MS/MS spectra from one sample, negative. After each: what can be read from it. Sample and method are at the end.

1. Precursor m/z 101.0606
57.949 (11), 59.014 (100, C2H3O2-), 76.936 (10), 101.060 (17, precursor)
Result: Best ion formula, uncertain: C5H9O2-. Eluted at 21.6 min. Collision energy 35.

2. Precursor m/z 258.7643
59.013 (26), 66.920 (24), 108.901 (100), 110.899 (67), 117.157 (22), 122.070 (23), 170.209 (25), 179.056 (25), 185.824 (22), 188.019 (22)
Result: Likely inorganic or metal-containing ion. A better scan would help confirm this. Eluted at 21.6 min. Collision energy 35.

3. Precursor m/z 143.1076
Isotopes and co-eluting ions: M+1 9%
59.013 (100, C2H3O2-), 80.916 (4), 143.107 (52, precursor)
Result: Likely formula C8H16O2 ([M-H]-, ion C8H15O2-). Eluted at 21.6 min. Collision energy 35.
Chance of each structure for C8H16O2 [M-H]-: 0.25 Hexyl acetate, CCCCCCOC(C)=O | 0.75 other

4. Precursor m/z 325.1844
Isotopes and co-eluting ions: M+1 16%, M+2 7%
52.996 (7), 59.013 (11, C2H3O2-), 60.887 (8), 62.032 (7), 68.910 (7), 183.012 (34, C8H7O3S-), 184.019 (11, C8H8O3S-•), 229.124 (7), 295.907 (8), 325.183 (100, precursor)
Result: [M-H]- of C18H30O3S; a weak lead is Dodecylbenzenesulfonic acid, CCCCCCCCCCCCc1ccc(S(=O)(=O)O)cc1 or something close to it. Eluted at 21.6 min. Collision energy 35.
Chance of each structure for C18H30O3S [M-H]-: 0.56 Dodecylbenzenesulfonic acid, CCCCCCCCCCCCc1ccc(S(=O)(=O)O)cc1 | 0.44 other

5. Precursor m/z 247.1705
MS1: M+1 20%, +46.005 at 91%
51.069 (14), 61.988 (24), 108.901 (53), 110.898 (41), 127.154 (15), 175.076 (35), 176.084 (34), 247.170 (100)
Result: Best ion formula, uncertain: C16H23O2-. Eluted at 21.6 min. Collision energy 35.

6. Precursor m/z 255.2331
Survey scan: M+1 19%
59.014 (40, C2H3O2-), 60.909 (2), 133.019 (2), 166.845 (2), 216.137 (2), 219.845 (2), 255.233 (100, precursor)
Result: Best ion formula, uncertain: C16H31O2-. Eluted at 21.6 min. Collision energy 35.
Chance of each structure for C16H32O2 [M-H]-: 0.10 tetradecan-2-yl acetate, CCCCCCCCCCCCC(C)OC(C)=O | 0.07 tetradecan-6-yl acetate, CCCCCCCCC(CCCCC)OC(C)=O | 0.07 Tetradecyl acetate, CCCCCCCCCCCCCCOC(C)=O | 0.07 tetradecan-7-yl acetate, CCCCCCCC(CCCCCC)OC(C)=O | 0.69 other

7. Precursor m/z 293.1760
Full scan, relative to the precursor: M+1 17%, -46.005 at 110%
57.909 (13), 91.952 (14), 92.882 (13), 123.108 (14), 220.146 (46, C14H20O2-•), 221.154 (100, C14H21O2-), 236.105 (68, C13H16O4-•), 239.875 (17), 265.977 (15), 283.247 (15)
Result: The ion is C17H25O4-. A better scan would help confirm this. Eluted at 21.6 min. Collision energy 35.

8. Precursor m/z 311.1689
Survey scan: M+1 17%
59.013 (7, C2H3O2-), 93.117 (7), 109.867 (6), 175.139 (7), 183.012 (52, C8H7O3S-), 221.858 (7), 268.825 (7), 271.061 (7), 278.073 (6), 311.168 (100, precursor)
Result: Likely formula C17H28O3S ([M-H]-, ion C17H27O3S-). A better scan would help confirm this. Eluted at 21.5 min. Collision energy 35.
Chance of each structure for C17H28O3S [M-H]-: 0.12 4-undecan-3-ylbenzenesulfonic acid, CCCCCCCCC(CC)c1ccc(S(=O)(=O)O)cc1 | 0.10 4-undecan-6-ylbenzenesulfonic acid, CCCCCC(CCCCC)c1ccc(S(=O)(=O)O)cc1 | 0.06 C11-LAS, CCCCCCC(CCCC)c1ccc(S(=O)(=O)O)cc1 | 0.06 4-undecan-2-ylbenzenesulfonic acid, CCCCCCCCCC(C)c1ccc(S(=O)(=O)O)cc1 | 0.66 other

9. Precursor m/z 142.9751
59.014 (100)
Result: Best ion formula, uncertain: C2H4ClO5-. Another ion of the same compound would help confirm this. The spectrum may be mixed. Eluted at 21.6 min. Collision energy 35.

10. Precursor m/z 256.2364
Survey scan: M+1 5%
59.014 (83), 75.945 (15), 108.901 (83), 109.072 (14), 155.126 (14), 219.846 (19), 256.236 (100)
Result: The ion is C16H31O2-. The selected precursor is its M+1 isotope peak. Eluted at 21.5 min. Collision energy 35.

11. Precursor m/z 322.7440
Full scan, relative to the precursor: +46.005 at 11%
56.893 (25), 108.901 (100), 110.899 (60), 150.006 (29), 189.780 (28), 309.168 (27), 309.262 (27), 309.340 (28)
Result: Likely inorganic or metal-containing ion. A better scan would help confirm this. Eluted at 21.6 min. Collision energy 35.

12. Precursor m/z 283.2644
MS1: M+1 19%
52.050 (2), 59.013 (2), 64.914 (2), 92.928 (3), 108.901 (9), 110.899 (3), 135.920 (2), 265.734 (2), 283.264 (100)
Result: The ion is C18H35O2-. Eluted at 21.5 min. Collision energy 35.

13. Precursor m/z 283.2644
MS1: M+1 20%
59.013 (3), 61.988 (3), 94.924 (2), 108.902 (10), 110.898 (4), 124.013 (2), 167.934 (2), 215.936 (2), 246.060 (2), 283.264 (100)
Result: The ion is C18H35O2-. Eluted at 21.6 min. Collision energy 35.

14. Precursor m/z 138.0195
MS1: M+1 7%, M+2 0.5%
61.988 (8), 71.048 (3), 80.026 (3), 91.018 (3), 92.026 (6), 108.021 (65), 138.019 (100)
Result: The ion is C6H4NO3-. Eluted at 21.6 min. Collision energy 35.

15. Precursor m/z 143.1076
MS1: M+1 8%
59.014 (100, C2H3O2-), 143.107 (45, precursor)
Result: Likely formula C8H16O2 ([M-H]-, ion C8H15O2-). Eluted at 21.5 min. Collision energy 35.
Chance of each structure for C8H16O2 [M-H]-: 0.15 Hexyl acetate, CCCCCCOC(C)=O | 0.10 octanoate, CCCCCCCC(=O)O | 0.75 other

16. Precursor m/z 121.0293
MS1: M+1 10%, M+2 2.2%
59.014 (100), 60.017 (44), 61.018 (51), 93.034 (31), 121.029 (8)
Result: Likely formula C7H6O2 ([M-H]-, ion C7H5O2-). Eluted at 21.6 min. Collision energy 35.

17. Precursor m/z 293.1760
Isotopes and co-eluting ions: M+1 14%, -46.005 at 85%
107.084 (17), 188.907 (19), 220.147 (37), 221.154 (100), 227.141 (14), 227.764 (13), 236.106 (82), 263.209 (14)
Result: The ion is C17H25O4-. Eluted at 21.6 min. Collision energy 35.

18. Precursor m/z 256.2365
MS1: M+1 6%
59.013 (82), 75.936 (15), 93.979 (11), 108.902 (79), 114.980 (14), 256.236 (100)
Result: The ion is C16H31O2-. The selected precursor is its M+1 isotope peak. Eluted at 21.6 min. Collision energy 35.

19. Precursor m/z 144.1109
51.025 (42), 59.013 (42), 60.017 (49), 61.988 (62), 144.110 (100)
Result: Best ion formula, uncertain: C8H15O2-. The selected precursor is its M+1 isotope peak. Eluted at 21.6 min. Collision energy 35.

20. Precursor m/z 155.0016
59.014 (100, C2H3O2-)
Result: Best ion formula, uncertain: C3H7O5S-. This spectrum alone may not be enough to confirm it. Eluted at 21.5 min. Collision energy 35.
Chance of each structure for C3H8O5S [M-H]-: 0.45 LLQ, O=S(=O)(O)CC(O)CO | 0.03 2,2-dihydroxypropane-1-sulfonic acid, CC(O)(O)CS(=O)(=O)O | 0.52 other

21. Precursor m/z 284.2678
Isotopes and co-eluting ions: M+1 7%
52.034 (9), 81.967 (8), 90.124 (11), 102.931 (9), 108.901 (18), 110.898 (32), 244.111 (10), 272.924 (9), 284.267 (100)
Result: The ion is C18H35O2-. The selected precursor is its M+1 isotope peak. Eluted at 21.6 min. Collision energy 35.

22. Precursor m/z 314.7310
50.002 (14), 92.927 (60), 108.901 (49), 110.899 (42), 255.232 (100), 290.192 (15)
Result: Likely inorganic or metal-containing ion. Eluted at 21.6 min. Collision energy 35.

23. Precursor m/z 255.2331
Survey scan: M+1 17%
59.014 (46, C2H3O2-), 99.015 (2), 156.991 (3), 219.845 (2), 255.233 (100, precursor)
Result: [M-H]- of C16H32O2; a weak lead is Palmitic acid, CCCCCCCCCCCCCCCC(=O)O or something close to it. Eluted at 21.5 min. Collision energy 35.
Chance of each structure for C16H32O2 [M-H]-: 0.27 Palmitic acid, CCCCCCCCCCCCCCCC(=O)O | 0.73 other

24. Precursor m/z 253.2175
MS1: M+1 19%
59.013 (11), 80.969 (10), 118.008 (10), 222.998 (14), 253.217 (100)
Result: Best ion formula, uncertain: C16H29O2-. A better scan would help confirm this. Eluted at 21.5 min. Collision energy 35.

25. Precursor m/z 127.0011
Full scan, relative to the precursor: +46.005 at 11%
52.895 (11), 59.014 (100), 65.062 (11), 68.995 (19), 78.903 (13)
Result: Best ion formula, uncertain: C3H2F3O2-. A better scan would help confirm this. Some main peaks are unassigned, so the spectrum may be mixed. Eluted at 21.6 min. Collision energy 35.

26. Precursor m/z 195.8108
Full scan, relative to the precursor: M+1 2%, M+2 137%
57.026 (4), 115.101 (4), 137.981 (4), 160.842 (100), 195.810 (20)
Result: Likely inorganic or metal-containing ion. Eluted at 21.5 min. Collision energy 35.

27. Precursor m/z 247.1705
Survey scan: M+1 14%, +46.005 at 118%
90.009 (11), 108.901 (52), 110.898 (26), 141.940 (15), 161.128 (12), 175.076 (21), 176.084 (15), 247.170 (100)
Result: The ion is C16H23O2-. A better scan would help confirm this. Eluted at 21.6 min. Collision energy 35.

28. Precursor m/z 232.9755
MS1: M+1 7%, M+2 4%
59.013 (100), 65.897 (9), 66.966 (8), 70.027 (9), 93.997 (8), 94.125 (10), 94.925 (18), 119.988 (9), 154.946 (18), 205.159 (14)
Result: Tentative formulas, best first: C7H5O7S-, score 0.32. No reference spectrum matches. Eluted at 21.6 min. Collision energy 35.

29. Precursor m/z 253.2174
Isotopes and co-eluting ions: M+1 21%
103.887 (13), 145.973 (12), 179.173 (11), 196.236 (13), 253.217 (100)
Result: Best ion formula, uncertain: C16H29O2-. Eluted at 21.6 min. Collision energy 35.

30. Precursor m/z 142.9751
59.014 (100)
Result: Best ion formula, uncertain: C2H4ClO5-. Another ion of the same compound would help confirm this. The spectrum may be mixed. Eluted at 21.5 min. Collision energy 35.

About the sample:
Sample origin: Vibrio cholerae
MS platform: Thermo Fusion Orbitrap
Material: bacterial cells
Strain: N16961 background
Method: hilic neg
This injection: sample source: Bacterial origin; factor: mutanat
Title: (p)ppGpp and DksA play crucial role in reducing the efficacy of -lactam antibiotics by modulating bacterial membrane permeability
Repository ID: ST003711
